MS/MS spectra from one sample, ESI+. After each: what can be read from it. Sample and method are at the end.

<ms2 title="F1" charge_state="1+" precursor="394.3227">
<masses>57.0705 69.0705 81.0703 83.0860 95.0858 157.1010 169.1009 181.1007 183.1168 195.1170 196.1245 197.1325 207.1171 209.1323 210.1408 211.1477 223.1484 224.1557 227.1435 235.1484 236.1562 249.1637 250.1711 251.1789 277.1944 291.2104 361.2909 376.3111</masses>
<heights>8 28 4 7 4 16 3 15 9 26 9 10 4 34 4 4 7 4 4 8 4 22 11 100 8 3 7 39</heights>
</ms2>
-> Fragments with one fitting formula: 157.1010 C12H13+, 83.0860 C6H11+, 69.0705 C5H9+, 57.0705 C4H9+. Observed at 9.6 min.

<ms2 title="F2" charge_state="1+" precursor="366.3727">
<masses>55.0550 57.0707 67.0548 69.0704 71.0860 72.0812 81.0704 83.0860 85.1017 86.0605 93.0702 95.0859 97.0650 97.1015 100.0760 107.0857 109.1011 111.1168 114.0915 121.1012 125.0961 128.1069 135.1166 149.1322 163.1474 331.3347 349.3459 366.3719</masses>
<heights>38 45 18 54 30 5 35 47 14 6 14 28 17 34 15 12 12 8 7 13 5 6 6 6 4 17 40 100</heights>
<assignment>"C4H7+" "C4H9+" "C5H7+" "C5H9+" "C5H11+" "C4H10N+" "C6H9+" "C6H11+" "C6H13+" "C4H8NO+" "C7H9+" "C7H11+" "C6H9O+" "C7H13+" "C5H10NO+" "C8H11+" "C8H13+" "C8H15+" "C6H12NO+" "C9H13+" "C8H13O+" "C7H14NO+" "C10H15+" "C11H17+" "" "" "C24H45O+ (NH3 lost)" "precursor"</assignment>
</ms2>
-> Ion C24H48NO+, likely [M+H]+ of C24H47NO; structure open. Observed at 9.7 min.

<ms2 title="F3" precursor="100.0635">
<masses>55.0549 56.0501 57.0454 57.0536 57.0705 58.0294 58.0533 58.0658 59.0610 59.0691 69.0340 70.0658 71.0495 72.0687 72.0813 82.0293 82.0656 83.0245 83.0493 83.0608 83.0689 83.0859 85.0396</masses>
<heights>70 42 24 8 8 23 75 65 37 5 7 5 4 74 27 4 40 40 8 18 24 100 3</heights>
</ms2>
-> Mass differences fit CO to 72.0687, C2H2O to 58.0533. Fragments with one fitting formula: 83.0608 C4H7N2+, 70.0658 C4H8N+, 69.0340 C4H5O+, 59.0610 C2H7N2+, 58.0658 C3H8N+, 58.0294 C2H4NO+, 57.0454 C2H5N2+, 56.0501 C3H6N+, 55.0549 C4H7+. Observed at 9.7 min.

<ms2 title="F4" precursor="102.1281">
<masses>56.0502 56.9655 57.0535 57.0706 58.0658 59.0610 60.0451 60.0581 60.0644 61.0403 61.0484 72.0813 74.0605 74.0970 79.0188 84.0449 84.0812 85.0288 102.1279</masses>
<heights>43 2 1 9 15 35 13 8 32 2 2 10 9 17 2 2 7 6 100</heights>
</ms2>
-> The ion is C6H16N+. Observed at 9.7 min.

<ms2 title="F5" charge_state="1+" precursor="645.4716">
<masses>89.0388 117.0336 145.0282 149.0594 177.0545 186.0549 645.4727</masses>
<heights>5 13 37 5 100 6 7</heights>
<assignment>"C7H5+" "C8H5O+" "C9H5O2+" "C9H9O2+" "C10H9O3+" "" "precursor"</assignment>
</ms2>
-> Ion formula probably C39H65O7+. Observed at 9.7 min.

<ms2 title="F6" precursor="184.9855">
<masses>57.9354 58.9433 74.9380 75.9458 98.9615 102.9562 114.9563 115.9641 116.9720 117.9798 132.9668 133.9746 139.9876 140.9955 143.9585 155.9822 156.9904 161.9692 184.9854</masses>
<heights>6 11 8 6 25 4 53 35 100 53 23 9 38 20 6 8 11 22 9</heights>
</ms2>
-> Likely inorganic or metal-containing ion. Observed at 9.8 min.

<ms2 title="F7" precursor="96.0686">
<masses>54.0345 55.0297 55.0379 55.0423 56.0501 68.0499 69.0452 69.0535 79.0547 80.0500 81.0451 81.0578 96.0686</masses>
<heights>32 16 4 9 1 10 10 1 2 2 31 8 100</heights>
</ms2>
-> Fragments with one fitting formula: 81.0451 C4H5N2+, 80.0500 C5H6N+, 69.0452 C3H5N2+, 68.0499 C4H6N+, 55.0297 C2H3N2+, 54.0345 C3H4N+. Observed at 9.8 min.

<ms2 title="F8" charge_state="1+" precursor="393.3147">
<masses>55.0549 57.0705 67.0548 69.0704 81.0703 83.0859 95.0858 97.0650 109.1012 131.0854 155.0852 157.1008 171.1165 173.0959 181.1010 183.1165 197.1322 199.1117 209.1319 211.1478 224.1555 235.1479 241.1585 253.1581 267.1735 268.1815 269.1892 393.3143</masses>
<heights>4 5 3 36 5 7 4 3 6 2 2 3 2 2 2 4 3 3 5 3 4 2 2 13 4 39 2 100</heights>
<assignment>"C4H7+" "C4H9+" "C5H7+" "C5H9+" "C6H9+" "C6H11+" "C7H11+" "C6H9O+" "C8H13+" "C10H11+" "C12H11+" "C12H13+" "C13H15+" "C12H13O+" "C14H13+" "C14H15+" "C15H17+ (C13H24O lost)" "C14H15O+ (C14H26 lost)" "C16H17+ (C12H24O lost)" "C16H19+ (C12H22O lost)" "" "C18H19+ (C10H22O lost)" "C17H21O+ (C11H20 lost)" "C18H21O+ (C10H20 lost)" "" "C19H24O+•" "C19H25O+ (C9H16 lost)" "precursor"</assignment>
</ms2>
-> [M+H]+ of C28H40O; best candidate, uncertain: Ergosta-4,6,8(14),22-tetraen-3-one, CC(C)C(C)C=CC(C)C1CCC2=C3C=CC4=CC(=O)CCC4(C)C3CCC21C. Observed at 9.8 min.
Possible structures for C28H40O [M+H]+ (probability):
- Ergosta-4,6,8(14),22-tetraen-3-one, CC(C)C(C)C=CC(C)C1CCC2=C3C=CC4=CC(=O)CCC4(C)C3CCC21C, p=66%
- something else, p=34%

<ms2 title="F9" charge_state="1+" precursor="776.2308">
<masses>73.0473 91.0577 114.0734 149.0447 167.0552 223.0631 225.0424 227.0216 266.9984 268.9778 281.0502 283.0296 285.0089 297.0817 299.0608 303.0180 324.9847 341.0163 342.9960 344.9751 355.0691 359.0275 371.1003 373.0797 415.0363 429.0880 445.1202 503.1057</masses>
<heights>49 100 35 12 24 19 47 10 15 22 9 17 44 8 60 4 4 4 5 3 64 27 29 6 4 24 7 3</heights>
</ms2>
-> Likely siloxane background ion. Observed at 9.8 min.

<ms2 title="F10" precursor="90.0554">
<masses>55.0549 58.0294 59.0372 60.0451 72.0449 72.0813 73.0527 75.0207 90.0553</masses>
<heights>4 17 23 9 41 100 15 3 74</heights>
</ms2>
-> Ion formula probably C3H8NO2+. Observed at 9.9 min.

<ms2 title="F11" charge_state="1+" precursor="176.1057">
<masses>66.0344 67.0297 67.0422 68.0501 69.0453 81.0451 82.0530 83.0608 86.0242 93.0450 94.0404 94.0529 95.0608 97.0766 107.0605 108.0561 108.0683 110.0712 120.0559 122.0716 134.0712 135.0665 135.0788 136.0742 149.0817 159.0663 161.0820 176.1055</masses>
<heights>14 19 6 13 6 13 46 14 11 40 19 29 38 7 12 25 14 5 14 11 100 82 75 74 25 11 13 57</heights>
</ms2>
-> Fragments with one fitting formula: 134.0712 C7H8N3+, 122.0716 C6H8N3+, 120.0559 C6H6N3+, 110.0712 C5H8N3+, 107.0605 C6H7N2+, 97.0766 C5H9N2+, 68.0501 C4H6N+, 66.0344 C4H4N+. Observed at 9.9 min.

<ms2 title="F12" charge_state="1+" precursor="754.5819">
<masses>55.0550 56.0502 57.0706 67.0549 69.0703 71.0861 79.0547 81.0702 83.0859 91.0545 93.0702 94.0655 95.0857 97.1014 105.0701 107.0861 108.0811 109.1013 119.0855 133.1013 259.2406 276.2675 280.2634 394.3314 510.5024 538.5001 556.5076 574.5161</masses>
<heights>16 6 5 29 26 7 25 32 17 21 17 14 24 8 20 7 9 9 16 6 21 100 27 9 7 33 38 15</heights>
<assignment>"C4H7+" "C3H6N+" "C4H9+" "C5H7+" "C5H9+" "C5H11+" "C6H7+" "C6H9+" "C6H11+" "C7H7+" "C7H9+" "C6H8N+" "C7H11+" "C7H13+" "C8H9+" "C8H11+" "C7H10N+" "C8H13+" "C9H11+" "C10H13+" "" "" "C18H34NO+" "C24H44NO3+" "" "" "" ""</assignment>
</ms2>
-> The ion is C43H80NO9+. Observed at 9.9 min.

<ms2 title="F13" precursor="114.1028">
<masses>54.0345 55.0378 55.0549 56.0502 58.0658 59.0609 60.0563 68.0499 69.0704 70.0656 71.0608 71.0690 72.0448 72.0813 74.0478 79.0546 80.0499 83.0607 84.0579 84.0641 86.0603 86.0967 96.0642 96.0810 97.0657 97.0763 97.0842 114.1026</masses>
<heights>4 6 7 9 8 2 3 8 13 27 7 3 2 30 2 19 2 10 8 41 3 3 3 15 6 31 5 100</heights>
<assignment>"C3H4N+ (C2H8N2 lost)" "" "C4H7+ (CH5N3 lost)" "C3H6N+ (C2H6N2 lost)" "C3H8N+ (C2H4N2 lost)" "C2H7N2+ (C3H5N lost)" "" "C4H6N+ (CH6N2 lost)" "" "C4H8N+ (CH4N2 lost)" "C3H7N2+ (C2H5N lost)" "" "" "C4H10N+ (CH2N2 lost)" "" "" "" "C4H7N2+ (CH5N lost)" "" "" "" "" "" "" "" "C5H9N2+ (NH3 lost)" "" "precursor"</assignment>
</ms2>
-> The ion is C5H12N3+. Observed at 9.9 min.

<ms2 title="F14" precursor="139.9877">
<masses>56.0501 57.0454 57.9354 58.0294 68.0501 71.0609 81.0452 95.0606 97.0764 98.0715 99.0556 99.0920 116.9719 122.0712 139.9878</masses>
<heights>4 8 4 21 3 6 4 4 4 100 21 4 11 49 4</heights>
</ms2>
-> Unknown. Observed at 9.9 min.

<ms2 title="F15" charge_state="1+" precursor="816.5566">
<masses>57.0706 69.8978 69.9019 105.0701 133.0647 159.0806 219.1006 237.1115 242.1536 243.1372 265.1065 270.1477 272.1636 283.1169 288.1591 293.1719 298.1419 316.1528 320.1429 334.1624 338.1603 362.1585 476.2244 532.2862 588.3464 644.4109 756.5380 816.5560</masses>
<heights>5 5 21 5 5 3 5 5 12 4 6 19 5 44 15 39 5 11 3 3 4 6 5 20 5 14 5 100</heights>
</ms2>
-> Mass differences fit C2H4O2 to 756.5380. Fragments with one fitting formula: 105.0701 C8H9+, 57.0706 C4H9+. Observed at 9.9 min.

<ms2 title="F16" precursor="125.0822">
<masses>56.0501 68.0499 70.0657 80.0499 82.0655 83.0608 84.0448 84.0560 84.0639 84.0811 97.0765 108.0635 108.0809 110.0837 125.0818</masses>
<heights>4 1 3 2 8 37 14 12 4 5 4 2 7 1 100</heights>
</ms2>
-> Fragments with one fitting formula: 108.0809 C7H10N+, 97.0765 C5H9N2+, 84.0811 C5H10N+, 84.0448 C4H6NO+, 83.0608 C4H7N2+, 82.0655 C5H8N+, 80.0499 C5H6N+, 70.0657 C4H8N+, 56.0501 C3H6N+. Often a marker: 84.0448 (glutamate or glutamine fragment); isomers are possible. Observed at 10.0 min.

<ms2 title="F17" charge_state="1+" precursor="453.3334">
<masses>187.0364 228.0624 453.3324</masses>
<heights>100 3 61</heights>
<assignment>"C9H8NaO3+" "" "precursor"</assignment>
</ms2>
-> Ion formula probably C28H46NaO3+. This ion alone may not settle the call. Observed at 10.0 min.

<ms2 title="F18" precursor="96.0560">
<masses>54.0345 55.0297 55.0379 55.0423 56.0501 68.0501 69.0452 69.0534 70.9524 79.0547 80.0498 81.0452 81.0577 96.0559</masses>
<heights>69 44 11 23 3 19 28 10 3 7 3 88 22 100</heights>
<assignment>"C3H4N+ (CH2N2 lost)" "C2H3N2+ (C2H3N lost)" "" "" "" "" "C3H5N2+ (HCN lost)" "" "" "" "" "" "" "precursor"</assignment>
</ms2>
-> Ion formula probably C4H6N3+. Observed at 10.0 min.
Possible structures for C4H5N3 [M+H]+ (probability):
- 2-aminopyrimidine, Nc1ncccn1, p=14%
- something else, p=86%

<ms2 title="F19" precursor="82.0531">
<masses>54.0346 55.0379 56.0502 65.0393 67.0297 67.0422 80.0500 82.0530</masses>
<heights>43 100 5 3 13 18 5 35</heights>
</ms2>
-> Fragments with one fitting formula: 67.0297 C3H3N2+, 54.0346 C3H4N+. Observed at 10.0 min.

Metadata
Acquired on: Q Exactive Plus
Preparation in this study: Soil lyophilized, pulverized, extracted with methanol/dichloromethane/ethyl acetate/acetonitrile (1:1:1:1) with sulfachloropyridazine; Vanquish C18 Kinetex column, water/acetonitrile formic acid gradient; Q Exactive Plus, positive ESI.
Material: backyard soil
Method: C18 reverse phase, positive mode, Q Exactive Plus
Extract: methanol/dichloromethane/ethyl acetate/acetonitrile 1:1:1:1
Setting: city: Oklahoma City
State: OK
Data set: Universtiy of Oklahoma USA soils 2019
